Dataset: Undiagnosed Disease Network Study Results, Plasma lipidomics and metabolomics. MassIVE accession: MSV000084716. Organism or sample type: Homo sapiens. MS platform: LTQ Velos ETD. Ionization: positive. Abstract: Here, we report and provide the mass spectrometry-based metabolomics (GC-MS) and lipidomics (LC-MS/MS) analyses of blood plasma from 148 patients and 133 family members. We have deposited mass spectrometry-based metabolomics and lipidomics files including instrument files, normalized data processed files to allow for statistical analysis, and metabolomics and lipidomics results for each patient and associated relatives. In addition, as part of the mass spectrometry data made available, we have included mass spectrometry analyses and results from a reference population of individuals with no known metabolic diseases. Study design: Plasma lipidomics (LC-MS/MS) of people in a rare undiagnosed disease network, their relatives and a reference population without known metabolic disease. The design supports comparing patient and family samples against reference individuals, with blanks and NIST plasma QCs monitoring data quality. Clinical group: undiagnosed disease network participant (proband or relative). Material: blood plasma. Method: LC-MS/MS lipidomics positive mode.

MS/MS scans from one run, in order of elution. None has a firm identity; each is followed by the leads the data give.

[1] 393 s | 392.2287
99.0439 100 C5H7O2+
97.0647 87 C6H9O+
113.0596 82 C6H9O2+
115.0753 79 C6H11O2+
116.1070 67
109.1010 55 C8H13+
95.0851 51 C7H11+
123.0798 50 C8H11O+
123.1169 46 C9H15+
157.0864 45 C8H13O3+
101.0600 41 C5H9O2+
374.2859 37
102.0915 34
149.0240 32 C8H5O3+
356.2690 30
164.1071 27 C10H14NO+
150.0268 22
111.0439 21 C6H7O2+
What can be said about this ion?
Best ion formula, uncertain: C18H34NO8+. A better scan would help confirm this. (p = 0.75)

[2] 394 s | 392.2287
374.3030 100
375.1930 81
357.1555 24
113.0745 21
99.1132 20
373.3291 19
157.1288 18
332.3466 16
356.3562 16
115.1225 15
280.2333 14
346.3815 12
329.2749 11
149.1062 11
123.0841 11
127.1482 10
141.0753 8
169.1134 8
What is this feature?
Best ion formula, uncertain: C18H34NO8+. A better scan would help confirm this.

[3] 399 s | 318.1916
99.0439 100 C5H7O2+
97.0646 41 C6H9O+
157.0860 41 C8H13O3+
115.0754 35 C6H11O2+
101.0596 15 C5H9O2+
113.0596 11 C6H9O2+
123.0805 10 C8H11O+
111.0804 8 C7H11O+
95.0853 8 C7H11+
318.1932 7 C15H28NO6+ precursor
141.0913 7 C8H13O2+
125.0600 6 C7H9O2+
169.0871 6 C9H13O3+
145.0495 5 C6H9O4+
111.0444 5 C6H7O2+
127.0750 4
121.1013 3
143.0701 3
Which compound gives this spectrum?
Likely formula C15H24O6 ([M+NH4]+, ion C15H28NO6+). (p = 0.87).
Chance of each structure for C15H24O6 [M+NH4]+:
- 0.11 CC=COC1C(C2COC(C)(C)O2)OC2OC(C)(C)OC21
- 0.89 other

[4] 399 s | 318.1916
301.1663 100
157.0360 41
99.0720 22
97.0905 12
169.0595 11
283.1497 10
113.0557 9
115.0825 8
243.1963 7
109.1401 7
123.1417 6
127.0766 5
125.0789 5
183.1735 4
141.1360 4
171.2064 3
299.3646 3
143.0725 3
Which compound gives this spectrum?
Ion formula C15H28NO6+; adduct and structure open. A better scan would help confirm this.

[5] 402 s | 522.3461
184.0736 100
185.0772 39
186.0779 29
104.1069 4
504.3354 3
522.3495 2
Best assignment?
Tentatively the lipid LPC 18:2 (C26H50NO7P, [M+H]+). The selected precursor is its M+2 isotope peak. (p = 0.64)

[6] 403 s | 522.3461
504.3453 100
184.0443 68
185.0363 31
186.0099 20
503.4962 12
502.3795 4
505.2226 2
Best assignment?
Best ion formula, uncertain: C26H51NO7P+. The selected precursor is its M+2 isotope peak. (p = 0.69)

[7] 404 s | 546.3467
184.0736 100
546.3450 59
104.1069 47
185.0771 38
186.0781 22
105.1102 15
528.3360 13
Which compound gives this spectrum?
Best ion formula, uncertain: C28H51NO7P+. The selected precursor is its M+2 isotope peak. (p = 0.53)

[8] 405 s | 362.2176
99.0438 100 C5H7O2+
97.0646 94 C6H9O+
113.0600 53 C6H9O2+
362.2148 38 C17H32NO7+ precursor
101.0597 34 C5H9O2+
115.0752 31 C6H11O2+
157.0857 29 C8H13O3+
131.0703 29 C6H11O3+
123.0801 28 C8H11O+
264.2679 23
111.0803 23 C7H11O+
109.1013 19 C8H13+
121.1008 15 C9H13+
119.0858 14 C9H11+
163.1454 12
131.0254 10
Identity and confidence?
Likely formula C17H28O7 ([M+NH4]+, ion C17H32NO7+). (p = 0.79)

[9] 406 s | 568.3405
184.0736 100 C5H15NO4P+
104.1070 75 C5H14NO+
509.2549 70
508.2522 49
568.3387 13 C30H51NO7P+ precursor
105.1102 10
146.9820 9
550.3298 6 C30H49NO6P+ (H2O lost)
507.2492 5
124.9998 2
What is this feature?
Tentatively the lipid LPC 22:6 (C30H50NO7P, [M+H]+). (p = 0.56)

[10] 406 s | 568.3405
550.3284 100 C30H49NO6P+ (H2O lost)
508.2609 50 C27H41O7P+•
509.2838 42
551.3260 17
184.0650 16
507.2650 7
549.5287 5
533.4036 3
560.0867 2
What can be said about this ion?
Tentatively the lipid LPC 22:6 (C30H50NO7P, [M+H]+). A better scan would help confirm this. (p = 0.52)

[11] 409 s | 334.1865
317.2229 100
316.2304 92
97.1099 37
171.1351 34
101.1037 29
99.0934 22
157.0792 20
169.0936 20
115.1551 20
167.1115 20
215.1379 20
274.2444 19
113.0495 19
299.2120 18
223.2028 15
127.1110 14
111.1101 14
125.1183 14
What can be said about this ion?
Ion formula C15H28NO7+; adduct and structure open. A better scan would help confirm this.

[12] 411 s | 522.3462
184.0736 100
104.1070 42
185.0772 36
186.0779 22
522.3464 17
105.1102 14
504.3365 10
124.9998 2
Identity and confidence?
Tentatively the lipid LPC 18:2 (C26H50NO7P, [M+H]+). The selected precursor is its M+2 isotope peak. (p = 0.62)

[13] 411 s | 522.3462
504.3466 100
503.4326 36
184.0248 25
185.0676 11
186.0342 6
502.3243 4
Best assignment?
Best ion formula, uncertain: C26H51NO7P+. The selected precursor is its M+2 isotope peak.

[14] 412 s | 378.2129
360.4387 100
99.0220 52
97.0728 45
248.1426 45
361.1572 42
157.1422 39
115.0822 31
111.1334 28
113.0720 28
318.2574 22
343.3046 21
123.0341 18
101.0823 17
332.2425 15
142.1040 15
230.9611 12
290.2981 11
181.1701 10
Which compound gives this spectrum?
Best ion formula, uncertain: C17H32NO8+. A better scan would help confirm this.

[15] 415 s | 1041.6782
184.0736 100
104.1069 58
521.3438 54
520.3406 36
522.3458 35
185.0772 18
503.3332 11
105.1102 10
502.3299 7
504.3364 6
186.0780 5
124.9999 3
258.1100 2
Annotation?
Best ion formula, uncertain: C52H101N2O14P2+. The selected precursor is its M+2 isotope peak. (p = 0.76)
